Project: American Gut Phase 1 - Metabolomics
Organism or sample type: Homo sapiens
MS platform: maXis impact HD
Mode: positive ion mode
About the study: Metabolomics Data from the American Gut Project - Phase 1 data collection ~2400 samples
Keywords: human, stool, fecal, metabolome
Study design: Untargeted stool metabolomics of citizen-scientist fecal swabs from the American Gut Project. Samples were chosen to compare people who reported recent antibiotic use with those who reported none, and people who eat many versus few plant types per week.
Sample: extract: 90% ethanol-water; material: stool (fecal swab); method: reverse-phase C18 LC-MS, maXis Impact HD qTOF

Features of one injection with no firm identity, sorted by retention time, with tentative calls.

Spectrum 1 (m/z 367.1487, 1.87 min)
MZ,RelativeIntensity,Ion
115.053,5,C9H7+
118.064,8,C8H8N+
120.078,6,C8H10N+
132.075,6,
144.079,21,C10H10N+
146.059,32,C9H8NO+
156.079,12,C11H10N+
157.081,6,
165.011,5,C3H5N2O6+
168.080,20,C12H10N+
169.079,7,C4H13N2O5+
170.056,5,
188.068,65,C11H10NO2+
194.096,8,C14H12N+
196.078,5,C6H14NO6+
198.059,5,C5H12NO7+
198.080,4,
202.070,5,C8H12NO5+
210.089,8,C14H12NO+
218.067,13,
229.097,42,C13H13N2O2+
230.097,10,
242.113,4,C15H16NO2+
258.114,12,
274.105,5,C15H16NO4+ (C2H7NO3 lost)
276.125,21,
300.690,6,
303.130,7,C16H19N2O4+ (CH2O2 + H2O lost)
304.136,8,
314.100,5,C17H16NO5+ (2 H2O + NH3 lost)
331.129,5,C17H19N2O5+ (2 H2O lost)
332.113,23,C17H18NO6+ (H2O + NH3 lost)
333.117,7,
349.137,100,C17H21N2O6+ (H2O lost)
350.142,16,
367.145,32,C17H23N2O7+ (precursor)
[M+H]+ of C17H22N2O7; probably 1-beta-D-Glucopyranosyl-L-tryptophan, NC(Cc1cn(C2OC(CO)C(O)C(O)C2O)c2ccccc12)C(=O)O or a near isomer.
Ranked candidates for C17H22N2O7 [M+H]+: 1-beta-D-Glucopyranosyl-L-tryptophan, NC(Cc1cn(C2OC(CO)C(O)C(O)C2O)c2ccccc12)C(=O)O, p=0.10; Tryptophan 2-C-mannoside, NC(Cc1c(C2OC(CO)C(O)C(O)C2O)[nH]c2ccccc12)C(=O)O, p=0.10; other, p=0.80

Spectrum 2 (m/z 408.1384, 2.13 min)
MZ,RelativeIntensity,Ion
88.040,8,C3H6NO2+
116.068,6,C5H10NO2+
132.086,7,
140.053,6,C3H10NO5+
169.136,6,
178.048,15,C9H8NO3+
182.084,6,
187.082,15,
187.866,6,
200.040,8,
202.030,6,
213.123,43,
214.125,7,
227.102,6,C10H15N2O4+
245.009,6,
260.028,6,C11H6N3O5+
274.118,7,C14H16N3O3+
275.117,7,
277.253,7,
278.065,9,
278.086,9,C10H16NO8+
279.068,11,
302.108,11,
303.131,6,C16H19N2O4+
306.057,9,C14H12NO7+
307.091,100,C14H15N2O6+
308.098,22,
326.088,7,
341.696,8,
362.181,10,
371.176,6,
390.675,6,
391.145,6,
392.117,7,
402.144,7,
408.139,80,C18H22N3O8+ (precursor)
Tentatively N-Acetyl Mesalazine, CC(=O)Nc1ccc(O)c(C(=O)O)c1 (C9H9NO4, [2M+NH4]+). This ion alone may not settle the call.

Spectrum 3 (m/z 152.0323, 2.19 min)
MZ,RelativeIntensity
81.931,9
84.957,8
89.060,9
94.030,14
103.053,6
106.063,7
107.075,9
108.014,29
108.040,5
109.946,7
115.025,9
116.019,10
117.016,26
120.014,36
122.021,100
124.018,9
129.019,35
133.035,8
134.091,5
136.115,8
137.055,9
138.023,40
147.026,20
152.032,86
Ion formula C7H6NO3+; adduct and structure open. Possibly formed in the source.
